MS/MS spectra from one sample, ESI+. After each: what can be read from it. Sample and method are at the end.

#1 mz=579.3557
{81.070, 30} C6H9+
{93.070, 29} C7H9+
{95.049, 43} C6H7O+
{95.086, 33} C7H11+
{97.101, 26} C7H13+
{99.044, 35} C5H7O2+
{105.070, 24} C8H9+
{107.086, 61} C8H11+
{109.065, 36} C7H9O+
{111.081, 22} C7H11O+
{123.081, 35} C8H11O+
{125.096, 64} C8H13O+
{133.102, 31} C10H13+
{135.081, 25} C9H11O+
{137.096, 23} C9H13O+
{139.075, 22} C8H11O2+
{141.091, 23} C8H13O2+
{147.117, 21} C11H15+
{149.096, 24} C10H13O+
{151.112, 21} C10H15O+
{153.092, 32} C9H13O2+
{159.116, 23} C12H15+
{165.091, 28} C10H13O2+
{191.106, 24} C12H15O2+
{221.114, 21}
{277.177, 23}
{337.197, 21}
{353.194, 23}
{363.213, 53}
{377.232, 36} C22H33O5+
{379.210, 59} C21H31O6+
{437.253, 107} C24H37O7+
{463.267, 123}
{521.310, 77} C29H45O8+ (loss of C3H6O)
{561.344, 56} C32H49O8+ (loss of H2O)
{579.352, 999} precursor
Tentative composition C32H51O9+. A better scan would help confirm this. Elutes at 4.5 min.

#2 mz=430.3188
{81.070, 235} C6H9+
{83.086, 157} C6H11+
{93.070, 297} C7H9+
{95.085, 193} C7H11+
{97.065, 160} C6H9O+
{97.101, 306} C7H13+
{98.105, 155}
{99.044, 320} C5H7O2+
{107.086, 367} C8H11+
{109.065, 171} C7H9O+
{119.086, 200} C9H11+
{121.101, 296} C9H13+
{122.104, 149}
{123.081, 236} C8H11O+
{125.096, 999} C8H13O+
{126.100, 150}
{127.075, 164} C7H11O2+
{127.112, 382} C8H15O+
{133.101, 221} C10H13+
{135.080, 194} C9H11O+
{139.112, 284} C9H15O+
{141.091, 170} C8H13O2+
{147.117, 151} C11H15+
{149.096, 340} C10H13O+
{151.112, 198} C10H15O+
{153.091, 158} C9H13O2+
{155.107, 324} C9H15O2+
{165.127, 251} C11H17O+
{189.128, 261} C13H17O+
{193.159, 200} C13H21O+
{209.154, 171} C13H21O2+
{221.154, 265} C14H21O2+
{265.179, 218}
{359.258, 330} C23H35O3+ (loss of H9NO3)
{377.269, 873} C23H37O4+ (loss of 2 H2O + NH3)
{395.280, 545} C23H39O5+ (loss of H2O + NH3)
Likely formula C23H40O6 ([M+NH4]+, ion C23H44NO6+). Elutes at 4.5 min.

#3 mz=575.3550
{81.070, 139} C6H9+
{83.049, 109} C5H7O+
{88.039, 295} C3H6NO2+
{93.070, 57} C7H9+
{95.086, 123} C7H11+
{101.060, 349} C5H9O2+
{106.050, 143} C3H8NO3+
{107.085, 54} C8H11+
{111.044, 595} C6H7O2+
{111.080, 37}
{118.050, 629} C4H8NO3+
{123.116, 75} C9H15+
{125.096, 55} C8H13O+
{129.055, 999} C6H9O3+
{135.080, 46} C9H11O+
{135.116, 57} C10H15+
{137.132, 440} C10H17+
{147.065, 960} C6H11O4+
{147.117, 39}
{155.070, 45} C8H11O3+
{173.081, 83} C8H13O4+
{180.138, 712} C11H18NO+
{201.112, 133} C10H17O4+
{219.122, 38}
{223.145, 56} C12H19N2O2+
{242.175, 348} C13H24NO3+
{245.138, 65} C12H21O5+
{267.171, 165} C14H23N2O3+
{273.169, 37}
{285.181, 637} C14H25N2O4+
{291.181, 98} C14H27O6+
{295.202, 351} C16H27N2O3+
{357.238, 53} C18H33N2O5+
{419.241, 54}
{513.318, 46} C26H45N2O8+ (loss of C2H6O2)
{517.275, 38}
Likely formula C28H50N2O10 ([M+H]+, ion C28H51N2O10+). Elutes at 4.5 min.

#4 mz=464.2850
{81.070, 304} C6H9+
{83.086, 156} C6H11+
{93.070, 220} C7H9+
{95.086, 232} C7H11+
{97.065, 116} C6H9O+
{97.101, 366} C7H13+
{99.044, 188} C5H7O2+
{105.070, 104} C8H9+
{107.086, 323} C8H11+
{109.065, 143} C7H9O+
{109.101, 194} C8H13+
{115.076, 141} C6H11O2+
{119.086, 140} C9H11+
{121.101, 387} C9H13+
{123.080, 135} C8H11O+
{125.096, 701} C8H13O+
{126.099, 118}
{131.085, 116} C10H11+
{133.101, 137} C10H13+
{139.112, 344} C9H15O+
{145.102, 109} C11H13+
{147.117, 108} C11H15+
{149.096, 190} C10H13O+
{153.091, 134} C9H13O2+
{165.092, 116} C10H13O2+
{171.101, 112} C9H15O3+
{174.135, 107}
{189.112, 471} C9H17O4+
{203.128, 475} C10H19O4+
{227.128, 492} C12H19O4+
{241.143, 488} C13H21O4+
{245.139, 999} C12H21O5+
{259.154, 614} C13H23O5+
{411.238, 342} C22H35O7+ (loss of 2 H2O + NH3)
{429.247, 517} C22H37O8+ (loss of H2O + NH3)
{446.256, 108}
Tentative composition C22H42NO9+. Elutes at 4.5 min.

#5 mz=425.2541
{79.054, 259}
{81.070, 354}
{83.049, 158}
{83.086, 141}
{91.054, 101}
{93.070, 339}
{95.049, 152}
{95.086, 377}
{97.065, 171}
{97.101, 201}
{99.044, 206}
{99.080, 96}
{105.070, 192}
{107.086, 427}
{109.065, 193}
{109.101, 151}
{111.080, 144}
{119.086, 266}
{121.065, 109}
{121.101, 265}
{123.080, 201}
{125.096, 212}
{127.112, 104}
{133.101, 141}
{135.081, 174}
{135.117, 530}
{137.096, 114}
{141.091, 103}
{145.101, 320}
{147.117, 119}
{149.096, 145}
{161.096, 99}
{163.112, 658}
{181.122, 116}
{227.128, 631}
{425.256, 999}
Candidate ion formulas, none certain: C23H37O7+ (score 0.76, explains 100%). Under C23H37O7+: main product ions: 227.128 C12H19O4+, 181.122 C11H17O2+, 163.112 C11H15O+, 161.096 C11H13O+, 149.096 C10H13O+, 147.117 C11H15+, 145.101 C11H13+, 141.091 C8H13O2+, 137.096 C9H13O+, 135.117 C10H15+, 135.081 C9H11O+, 133.101 C10H13+, 127.112 C8H15O+, 125.096 C8H13O+, 123.080 C8H11O+, 121.101 C9H13+, 121.065 C8H9O+, 119.086 C9H11+, 111.080 C7H11O+, 109.101 C8H13+, 109.065 C7H9O+, 107.086 C8H11+, 105.070 C8H9+, 99.080 C6H11O+, 99.044 C5H7O2+, 97.101 C7H13+, 97.065 C6H9O+, 95.086 C7H11+, 95.049 C6H7O+, 93.070 C7H9+, 91.054 C7H7+, 83.086 C6H11+, 83.049 C5H7O+, 81.070 C6H9+, 79.054 C6H7+. Elutes at 4.5 min.

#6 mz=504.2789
{79.054, 59} C6H7+
{81.070, 62} C6H9+
{83.049, 47} C5H7O+
{83.086, 92} C6H11+
{91.054, 49} C7H7+
{93.070, 107} C7H9+
{95.085, 44} C7H11+
{97.065, 154} C6H9O+
{97.101, 280} C7H13+
{99.044, 53} C5H7O2+
{100.076, 85}
{107.085, 120} C8H11+
{109.065, 44} C7H9O+
{109.101, 50} C8H13+
{111.080, 66} C7H11O+
{115.075, 987} C6H11O2+
{119.086, 60} C9H11+
{121.065, 55} C8H9O+
{125.096, 422} C8H13O+
{133.101, 164} C10H13+
{135.080, 59} C9H11O+
{143.107, 50} C8H15O2+
{144.066, 41}
{151.112, 76} C10H15O+
{153.091, 41} C9H13O2+
{161.096, 145} C11H13O+
{171.102, 66} C9H15O3+
{179.106, 92} C11H15O2+
{189.092, 84} C12H13O2+
{189.112, 335} C9H17O4+
{225.111, 72} C12H17O4+
{227.128, 999} C12H19O4+
{229.144, 45} C12H21O4+
{245.138, 245} C12H21O5+
{299.149, 205} C15H23O6+
{469.243, 582} C24H37O9+ (loss of H2O + NH3)
Likely formula C24H38O10 ([M+NH4]+, ion C24H42NO10+). A better scan would help confirm this. Elutes at 4.6 min.

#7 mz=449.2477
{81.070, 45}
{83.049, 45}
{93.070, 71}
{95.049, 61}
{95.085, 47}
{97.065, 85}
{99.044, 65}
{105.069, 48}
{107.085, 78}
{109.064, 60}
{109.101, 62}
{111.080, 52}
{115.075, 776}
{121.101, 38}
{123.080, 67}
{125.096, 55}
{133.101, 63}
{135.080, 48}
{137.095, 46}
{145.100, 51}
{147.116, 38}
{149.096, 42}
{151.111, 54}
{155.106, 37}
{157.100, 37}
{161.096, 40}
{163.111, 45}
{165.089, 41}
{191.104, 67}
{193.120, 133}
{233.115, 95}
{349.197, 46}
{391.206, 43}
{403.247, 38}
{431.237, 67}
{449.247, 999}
By mass alone: 149.096 C10H13O+, 115.075 C6H11O2+, 109.101 C8H13+, 107.085 C8H11+, 105.069 C8H9+, 97.065 C6H9O+, 95.085 C7H11+, 93.070 C7H9+, 81.070 C6H9+. Elutes at 4.6 min.

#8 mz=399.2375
{79.054, 90} C6H7+
{81.070, 203} C6H9+
{83.049, 36}
{83.086, 231} C6H11+
{85.065, 66} C5H9O+
{91.054, 80} C7H7+
{93.070, 98} C7H9+
{95.049, 37}
{95.086, 118} C7H11+
{97.101, 673} C7H13+
{99.044, 42} C5H7O2+
{101.060, 26}
{105.070, 34}
{107.086, 224} C8H11+
{109.065, 31}
{109.101, 999} C8H13+
{111.080, 78} C7H11O+
{119.086, 86} C9H11+
{121.101, 37}
{123.081, 30}
{125.096, 721} C8H13O+
{133.102, 37}
{135.080, 80} C9H11O+
{137.096, 57} C9H13O+
{143.106, 39}
{145.101, 28}
{147.117, 24}
{149.096, 31}
{153.091, 50} C9H13O2+
{155.106, 67} C9H15O2+
{171.102, 81} C9H15O3+
{173.118, 124} C9H17O3+
{185.097, 26}
{189.112, 342} C9H17O4+
{227.128, 181} C12H19O4+
{399.239, 524} precursor
Likely formula C21H34O7 ([M+H]+, ion C21H35O7+). Elutes at 4.6 min.

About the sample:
Study organism: Homo sapiens
Instrument: Q Exactive
Sample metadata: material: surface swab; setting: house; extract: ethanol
Dataset: Homechem LCMS data
